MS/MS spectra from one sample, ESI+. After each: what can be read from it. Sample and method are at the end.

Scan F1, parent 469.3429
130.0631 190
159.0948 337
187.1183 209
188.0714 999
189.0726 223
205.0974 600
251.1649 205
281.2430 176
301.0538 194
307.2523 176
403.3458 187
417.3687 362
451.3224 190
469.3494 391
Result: Likely formula C29H44N2O3 ([M+H]+, ion C29H45N2O3+). tR 619 s.

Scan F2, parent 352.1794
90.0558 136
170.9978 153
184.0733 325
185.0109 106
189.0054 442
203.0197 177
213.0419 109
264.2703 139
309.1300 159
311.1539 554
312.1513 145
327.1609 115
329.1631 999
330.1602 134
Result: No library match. Formula: undetermined. Fragments with one fitting formula: 90.0558 C3H8NO2+. tR 586 s.

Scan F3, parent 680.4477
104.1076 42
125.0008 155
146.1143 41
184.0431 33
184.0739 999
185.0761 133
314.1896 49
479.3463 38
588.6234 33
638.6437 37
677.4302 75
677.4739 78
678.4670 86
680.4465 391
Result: The ion is C34H67NO10P+. Class: Glycerophospholipids. A better scan would help confirm this. Estimated probability 0.92. tR 577 s.
Fragment ions: 104.1076 C5H14NO+; 125.0008 C2H6O4P+; 184.0739 C5H15NO4P+; 680.4465 C34H67NO10P+ (precursor)

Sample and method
Organism or sample type: Homo sapiens
Instrument: maXis 4G
Preparation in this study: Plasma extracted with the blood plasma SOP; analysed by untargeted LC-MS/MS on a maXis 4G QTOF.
Material: blood plasma
Clinical group: healthy
Dataset: Nobel twin study blood plasma
Repository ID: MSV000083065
